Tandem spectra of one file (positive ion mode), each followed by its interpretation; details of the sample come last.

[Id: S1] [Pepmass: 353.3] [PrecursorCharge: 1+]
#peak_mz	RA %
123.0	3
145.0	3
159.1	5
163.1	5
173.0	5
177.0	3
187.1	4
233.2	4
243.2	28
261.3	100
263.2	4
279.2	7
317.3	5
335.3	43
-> Ion formula probably C21H37O4+. The call may need more than this one scan. Retention 5717 s. Energy setting: 35.

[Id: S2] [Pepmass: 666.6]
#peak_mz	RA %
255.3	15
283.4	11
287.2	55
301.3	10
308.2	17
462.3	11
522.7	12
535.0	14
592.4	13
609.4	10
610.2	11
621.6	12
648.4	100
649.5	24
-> Ion formula probably C41H80NO5+. The call may need more than this one scan. Retention 5685 s. Energy setting: 35.

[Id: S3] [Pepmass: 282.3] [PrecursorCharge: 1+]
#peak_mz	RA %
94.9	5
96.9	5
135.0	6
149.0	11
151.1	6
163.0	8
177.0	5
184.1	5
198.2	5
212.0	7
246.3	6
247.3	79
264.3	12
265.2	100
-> Ion formula probably C18H36NO+. The call may need more than this one scan. Retention 5560 s. Energy setting: 35.

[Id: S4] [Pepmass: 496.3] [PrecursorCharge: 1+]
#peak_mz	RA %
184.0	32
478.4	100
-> Ion formula probably C24H51NO7P+. The call may need more than this one scan. Retention 5518 s. Energy setting: 35.

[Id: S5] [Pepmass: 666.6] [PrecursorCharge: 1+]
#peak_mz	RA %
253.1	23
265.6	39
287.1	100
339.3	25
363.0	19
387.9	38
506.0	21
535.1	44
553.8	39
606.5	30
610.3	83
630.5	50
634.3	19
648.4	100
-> Ion formula probably C41H80NO5+. The call may need more than this one scan. Retention 5653 s. Energy setting: 35.

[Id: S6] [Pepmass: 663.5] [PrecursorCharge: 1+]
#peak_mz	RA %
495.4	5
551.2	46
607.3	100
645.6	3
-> Ion formula probably C42H64O4P+. The call may need more than this one scan. Retention 5545 s. Energy setting: 35.

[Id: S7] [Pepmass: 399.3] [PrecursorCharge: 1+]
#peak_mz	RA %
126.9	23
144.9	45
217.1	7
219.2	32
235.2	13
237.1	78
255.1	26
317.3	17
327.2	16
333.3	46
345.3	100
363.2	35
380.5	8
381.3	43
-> Ion formula probably C22H39O6+. The call may need more than this one scan. Retention 5592 s. Energy setting: 35.

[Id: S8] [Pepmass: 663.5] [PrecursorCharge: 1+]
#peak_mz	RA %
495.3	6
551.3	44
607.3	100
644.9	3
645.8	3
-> Ion formula probably C42H64O4P+. The call may need more than this one scan. Retention 5722 s. Energy setting: 35.

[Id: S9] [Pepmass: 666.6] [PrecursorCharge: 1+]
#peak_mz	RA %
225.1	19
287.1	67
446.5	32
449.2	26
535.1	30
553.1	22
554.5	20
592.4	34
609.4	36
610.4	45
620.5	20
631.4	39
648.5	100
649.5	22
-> Ion formula probably C41H80NO5+. The call may need more than this one scan. Retention 5767 s. Energy setting: 35.

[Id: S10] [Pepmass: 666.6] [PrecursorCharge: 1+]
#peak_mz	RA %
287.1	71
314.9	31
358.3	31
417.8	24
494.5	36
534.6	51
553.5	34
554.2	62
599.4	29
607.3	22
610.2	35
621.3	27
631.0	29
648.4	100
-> Ion formula probably C41H80NO5+. The call may need more than this one scan. Retention 5629 s. Energy setting: 35.

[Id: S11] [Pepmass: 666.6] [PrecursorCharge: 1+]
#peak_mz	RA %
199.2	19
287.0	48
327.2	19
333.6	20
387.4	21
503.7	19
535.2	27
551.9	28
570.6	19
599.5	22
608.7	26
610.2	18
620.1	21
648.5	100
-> Ion formula probably C41H80NO5+. The call may need more than this one scan. Retention 5589 s. Energy setting: 35.

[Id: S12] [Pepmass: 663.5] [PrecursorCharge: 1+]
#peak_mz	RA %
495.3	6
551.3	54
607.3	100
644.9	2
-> Ion formula probably C42H64O4P+. The call may need more than this one scan. Retention 5654 s. Energy setting: 35.

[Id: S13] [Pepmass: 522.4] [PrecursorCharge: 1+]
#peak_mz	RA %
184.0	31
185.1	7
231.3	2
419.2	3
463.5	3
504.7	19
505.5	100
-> Ion formula probably C26H53NO7P+. The call may need more than this one scan. Retention 5664 s. Energy setting: 35.

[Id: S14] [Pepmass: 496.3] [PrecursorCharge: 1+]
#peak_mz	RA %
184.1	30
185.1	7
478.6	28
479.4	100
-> Ion formula probably C24H51NO7P+. The call may need more than this one scan. Retention 5496 s. Energy setting: 35.

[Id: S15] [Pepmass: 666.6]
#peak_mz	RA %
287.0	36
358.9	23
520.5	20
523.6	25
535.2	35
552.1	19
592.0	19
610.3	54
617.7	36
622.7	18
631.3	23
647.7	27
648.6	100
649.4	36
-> Ion formula probably C41H80NO5+. The call may need more than this one scan. Retention 5710 s. Energy setting: 35.

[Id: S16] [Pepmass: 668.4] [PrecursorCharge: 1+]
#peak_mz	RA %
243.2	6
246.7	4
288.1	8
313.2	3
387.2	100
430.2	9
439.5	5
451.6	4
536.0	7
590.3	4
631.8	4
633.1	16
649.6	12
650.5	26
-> Ion formula probably C33H58N5O9+. The call may need more than this one scan. Retention 5745 s. Energy setting: 35.
Possible structures for C33H57N5O9 [M+H]+ (probability): Stephensiolide F, CCCCCCC=CCCCC(=O)NC1C(=O)NC(CO)C(=O)NC(CO)C(=O)NC(C(C)C)C(=O)NC(C(C)CC)C(=O)OC1C 15%; something else 85%

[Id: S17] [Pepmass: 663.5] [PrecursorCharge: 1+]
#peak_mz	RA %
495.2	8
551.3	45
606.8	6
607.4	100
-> Ion formula probably C42H64O4P+. The call may need more than this one scan. Retention 5578 s. Energy setting: 35.

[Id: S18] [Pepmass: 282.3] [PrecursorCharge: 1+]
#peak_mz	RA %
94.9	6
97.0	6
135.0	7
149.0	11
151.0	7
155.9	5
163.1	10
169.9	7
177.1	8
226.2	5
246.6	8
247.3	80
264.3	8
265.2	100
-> Ion formula probably C18H36NO+. The call may need more than this one scan. Retention 5503 s. Energy setting: 35.

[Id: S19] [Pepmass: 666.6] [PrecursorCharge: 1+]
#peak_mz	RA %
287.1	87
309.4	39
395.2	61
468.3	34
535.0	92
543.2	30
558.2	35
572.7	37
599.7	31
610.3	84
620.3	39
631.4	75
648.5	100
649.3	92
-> Ion formula probably C41H80NO5+. The call may need more than this one scan. Retention 5659 s. Energy setting: 35.

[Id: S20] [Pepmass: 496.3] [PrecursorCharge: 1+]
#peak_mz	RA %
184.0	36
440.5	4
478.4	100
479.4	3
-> Ion formula probably C24H51NO7P+. The call may need more than this one scan. Retention 5545 s. Energy setting: 35.

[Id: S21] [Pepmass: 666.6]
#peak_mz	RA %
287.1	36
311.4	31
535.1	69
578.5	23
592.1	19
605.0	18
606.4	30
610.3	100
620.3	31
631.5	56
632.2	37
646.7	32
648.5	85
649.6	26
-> Ion formula probably C41H80NO5+. The call may need more than this one scan. Retention 5714 s. Energy setting: 35.

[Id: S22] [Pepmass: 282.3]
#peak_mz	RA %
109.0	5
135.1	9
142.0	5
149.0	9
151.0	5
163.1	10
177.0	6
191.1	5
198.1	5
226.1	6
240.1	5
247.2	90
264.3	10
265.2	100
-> Ion formula probably C18H36NO+. The call may need more than this one scan. Retention 5556 s. Energy setting: 35.

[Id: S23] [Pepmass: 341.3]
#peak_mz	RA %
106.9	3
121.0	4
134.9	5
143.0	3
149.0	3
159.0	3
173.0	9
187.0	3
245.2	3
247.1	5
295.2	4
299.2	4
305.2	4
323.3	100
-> Ion formula probably C23H33O2+. The call may need more than this one scan. Retention 5568 s. Energy setting: 35.

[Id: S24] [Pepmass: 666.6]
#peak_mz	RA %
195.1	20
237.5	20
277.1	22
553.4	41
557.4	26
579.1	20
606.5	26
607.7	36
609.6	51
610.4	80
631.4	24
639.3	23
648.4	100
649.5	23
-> Ion formula probably C41H80NO5+. The call may need more than this one scan. Retention 5683 s. Energy setting: 35.

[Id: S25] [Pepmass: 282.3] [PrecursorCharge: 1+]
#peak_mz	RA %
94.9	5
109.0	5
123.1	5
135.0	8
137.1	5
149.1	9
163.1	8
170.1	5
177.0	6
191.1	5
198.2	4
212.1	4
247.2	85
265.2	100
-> Ion formula probably C18H36NO+. The call may need more than this one scan. Retention 5532 s. Energy setting: 35.

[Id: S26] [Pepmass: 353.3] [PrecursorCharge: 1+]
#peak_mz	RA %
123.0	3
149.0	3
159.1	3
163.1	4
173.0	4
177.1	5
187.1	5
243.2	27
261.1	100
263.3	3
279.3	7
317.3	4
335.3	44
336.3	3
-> Ion formula probably C21H37O4+. The call may need more than this one scan. Retention 5713 s. Energy setting: 35.

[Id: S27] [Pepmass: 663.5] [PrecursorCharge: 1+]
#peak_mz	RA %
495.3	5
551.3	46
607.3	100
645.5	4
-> Ion formula probably C42H64O4P+. The call may need more than this one scan. Retention 5733 s. Energy setting: 35.

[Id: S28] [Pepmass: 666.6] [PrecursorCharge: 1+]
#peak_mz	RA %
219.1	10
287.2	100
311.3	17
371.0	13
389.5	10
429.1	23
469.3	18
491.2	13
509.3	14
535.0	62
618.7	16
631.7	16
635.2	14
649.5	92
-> Ion formula probably C41H80NO5+. The call may need more than this one scan. Retention 5775 s. Energy setting: 35.

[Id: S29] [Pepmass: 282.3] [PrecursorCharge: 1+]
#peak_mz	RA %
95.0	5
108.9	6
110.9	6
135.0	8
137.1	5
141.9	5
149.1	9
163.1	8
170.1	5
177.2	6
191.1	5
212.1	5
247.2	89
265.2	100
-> Ion formula probably C18H36NO+. The call may need more than this one scan. Retention 5525 s. Energy setting: 35.

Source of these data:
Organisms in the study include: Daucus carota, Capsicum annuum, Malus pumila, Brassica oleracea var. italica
Mass spectrometer: LTQ-FT (Thermo Fisher Scientific)
Sample: isolate: KDRI2022_SE62_KP008; tissue: fruit; organism: Capsicum annuum
Data set: LC-MS analysis of 15 vegetables and fruits
